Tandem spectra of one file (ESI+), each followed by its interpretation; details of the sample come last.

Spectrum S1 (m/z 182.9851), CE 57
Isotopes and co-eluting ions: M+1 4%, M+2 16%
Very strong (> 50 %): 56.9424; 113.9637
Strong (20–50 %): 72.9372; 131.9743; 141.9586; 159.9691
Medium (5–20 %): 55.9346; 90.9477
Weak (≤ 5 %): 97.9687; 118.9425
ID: Likely inorganic or metal-containing ion. (p = 0.80). It comes off at 2.5 min.

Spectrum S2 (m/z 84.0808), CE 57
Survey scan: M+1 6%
Very strong (> 50 %): 84.0808 [C5H10N+ precursor]
Strong (20–50 %): 56.0498 [C3H6N+]; 70.0158
ID: C5H10N+; most likely C5H9N as [M+H]+. No structure assigned. This scan alone may not settle the call. (p = 0.72). It comes off at 2.4 min.
Structure candidates for C5H9N [M+H]+, most likely first: Pentanenitrile, CCCCC#N (24%); 1,2,3,6-Tetrahydropyridine, C1=CCNCC1 (5%); none of these (71%)

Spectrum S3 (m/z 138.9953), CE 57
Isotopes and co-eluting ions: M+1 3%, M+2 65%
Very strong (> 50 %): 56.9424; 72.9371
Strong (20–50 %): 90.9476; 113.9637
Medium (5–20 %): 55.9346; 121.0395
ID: Likely inorganic or metal-containing ion. (p = 0.80). It comes off at 2.5 min.

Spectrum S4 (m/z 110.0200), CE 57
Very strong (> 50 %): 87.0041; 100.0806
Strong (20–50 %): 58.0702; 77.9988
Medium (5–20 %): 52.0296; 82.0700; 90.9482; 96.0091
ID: Likely magnesium adduct ion: MgC2H4N3O+. This scan alone may not settle the call. (p = 0.90). It comes off at 2.5 min.

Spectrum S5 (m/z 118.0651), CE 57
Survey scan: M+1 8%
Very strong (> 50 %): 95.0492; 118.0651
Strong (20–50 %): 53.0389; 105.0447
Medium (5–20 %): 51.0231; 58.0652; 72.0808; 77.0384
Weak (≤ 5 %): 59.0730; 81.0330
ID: The ion is C8H8N+. It comes off at 2.5 min.

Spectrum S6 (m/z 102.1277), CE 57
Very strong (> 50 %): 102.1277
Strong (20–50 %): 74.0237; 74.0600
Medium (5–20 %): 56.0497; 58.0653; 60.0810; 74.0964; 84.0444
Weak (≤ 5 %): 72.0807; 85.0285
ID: The ion is C6H16N+. The spectrum may be mixed. It comes off at 2.5 min.

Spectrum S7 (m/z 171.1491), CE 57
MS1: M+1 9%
Very strong (> 50 %): 72.0444 [C3H6NO+]; 89.0710 [C3H9N2O+]; 171.1492 [C9H19N2O+ precursor]
Strong (20–50 %): 55.0544 [C4H7+]; 88.9079; 147.9446
Medium (5–20 %): 72.9372; 83.0856 [C6H11+]; 90.9474; 129.9344
ID: Likely 3-Cyclohexyl-1,1-dimethylurea, CN(C)C(=O)NC1CCCCC1 (C9H18N2O, [M+H]+). (p = 0.70). It comes off at 2.5 min.
Structure candidates for C9H18N2O [M+H]+, most likely first: 3-Cyclohexyl-1,1-dimethylurea, CN(C)C(=O)NC1CCCCC1 (70%); none of these (30%)

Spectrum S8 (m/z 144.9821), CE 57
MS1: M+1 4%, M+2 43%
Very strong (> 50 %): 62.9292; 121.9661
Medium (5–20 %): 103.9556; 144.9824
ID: Likely inorganic or metal-containing ion. (p = 0.80). It comes off at 2.5 min.

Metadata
Sample origin: Homo sapiens
Instrument: Thermo Q Exactive HF hybrid Orbitrap
Material: A549 cells
Treatment: mock infection (DMEM only)
Strain: A549
Time: 4 days
Sample: genotype: Human
Data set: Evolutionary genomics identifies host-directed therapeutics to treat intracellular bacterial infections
